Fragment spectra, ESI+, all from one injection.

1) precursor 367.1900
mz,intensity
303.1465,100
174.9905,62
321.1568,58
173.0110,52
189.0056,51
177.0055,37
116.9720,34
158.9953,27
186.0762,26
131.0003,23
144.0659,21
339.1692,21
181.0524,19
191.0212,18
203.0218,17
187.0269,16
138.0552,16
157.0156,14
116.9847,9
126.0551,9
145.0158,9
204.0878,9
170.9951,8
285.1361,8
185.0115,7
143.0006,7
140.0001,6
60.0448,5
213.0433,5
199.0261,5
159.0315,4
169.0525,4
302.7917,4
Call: Fragments with one fitting formula: 144.0659 C6H10NO3+, 138.0552 C7H8NO2+, 126.0551 C6H8NO2+, 60.0448 C2H6NO+. Eluted at 450 s.

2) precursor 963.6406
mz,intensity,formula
341.3054,100,C21H41O3+
62.0605,27,C2H8NO+
482.3217,20,
464.3139,18,C23H47NO6P+
86.0963,9,C5H12N+
70.0656,7,C4H8N+
310.3108,6,C20H40NO+
84.0807,6,C5H10N+
879.9546,6,
120.0810,5,C8H10N+
104.1074,5,C5H14NO+
632.4240,5,
129.1035,5,
72.0810,5,C4H10N+
626.2491,5,
591.0709,5,
310.9837,4,
85.1011,4,C6H13+
Call: Best ion formula, uncertain: C46H97N2O14P2+. Eluted at 408 s.

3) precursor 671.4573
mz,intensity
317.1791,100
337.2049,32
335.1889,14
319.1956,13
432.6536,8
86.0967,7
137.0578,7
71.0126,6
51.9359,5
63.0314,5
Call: Fragments with one fitting formula: 86.0967 C5H12N+, 71.0126 C3H3O2+. Eluted at 448 s.

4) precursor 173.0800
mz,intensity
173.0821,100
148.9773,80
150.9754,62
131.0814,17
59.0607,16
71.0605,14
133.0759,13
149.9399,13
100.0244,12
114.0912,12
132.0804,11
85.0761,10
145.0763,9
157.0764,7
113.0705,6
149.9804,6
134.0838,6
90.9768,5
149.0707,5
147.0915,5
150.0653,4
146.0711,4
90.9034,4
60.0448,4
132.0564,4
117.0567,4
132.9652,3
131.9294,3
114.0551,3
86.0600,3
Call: Fragments with one fitting formula: 146.0711 C8H8N3+, 131.0814 C5H11N2O2+, 113.0705 C5H9N2O+, 71.0605 C3H7N2+. Eluted at 706 s.

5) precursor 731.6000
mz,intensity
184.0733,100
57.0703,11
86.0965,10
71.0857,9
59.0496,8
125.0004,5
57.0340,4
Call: Fragments with one fitting formula: 86.0965 C5H12N+, 71.0857 C5H11+, 59.0496 C3H7O+, 57.0703 C4H9+. Eluted at 533 s.

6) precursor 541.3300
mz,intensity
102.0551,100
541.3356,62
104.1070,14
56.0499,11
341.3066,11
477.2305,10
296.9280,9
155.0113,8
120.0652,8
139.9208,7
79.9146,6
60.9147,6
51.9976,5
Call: Fragments with one fitting formula: 120.0652 C4H10NO3+, 104.1070 C5H14NO+, 102.0551 C4H8NO2+, 56.0499 C3H6N+. Eluted at 418 s.

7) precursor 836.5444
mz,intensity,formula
184.0735,100,C5H15NO4P+
86.0966,19,C5H12N+
651.5376,15,C43H71O4+
59.0496,13,C3H7O+
95.0857,6,C7H11+
117.0911,5,C6H13O2+
398.1676,4,
67.0545,4,C5H7+
579.3257,4,
57.0704,4,C4H9+
Call: Ion C46H79NO10P+, likely [M+H]+ of C46H78NO10P; structure open. Class: Glycerophospholipids. Eluted at 546 s.

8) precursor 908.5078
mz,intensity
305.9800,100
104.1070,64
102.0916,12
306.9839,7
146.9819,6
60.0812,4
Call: Fragments with one fitting formula: 104.1070 C5H14NO+, 102.0916 C5H12NO+. Eluted at 501 s.

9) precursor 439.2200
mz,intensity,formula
439.2214,100,precursor
176.9923,25,C3H7NaO5P+
112.9997,11,
57.0701,6,C4H9+
148.1510,6,
169.0273,6,
156.9079,6,
86.0716,6,
65.9038,5,
Call: Best ion formula, uncertain: C21H37NaO6P+. This scan alone may not settle the call. Eluted at 423 s.
Ranked candidates for C21H37O6P [M+Na]+: CPA(18:2(9Z,12Z)/0:0), CCCCCC=CCC=CCCCCCCCC(=O)OCC1COP(=O)(O)O1, p=0.24; CCCCCC=CCC=CCCCCCCCC(=O)OP(=O)(O)OCC1CO1, p=0.03; none of these, p=0.73

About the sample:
Species: Mus musculus
Mass spectrometer: Q Exactive
Run details: method: reverse phase C18, positive ESI, Q Exactive; material: jejunum; extract: methanol-water (1:1)
Project: ABX 3D Mouse Plates 1-16
Keywords: 3DMouse
MassIVE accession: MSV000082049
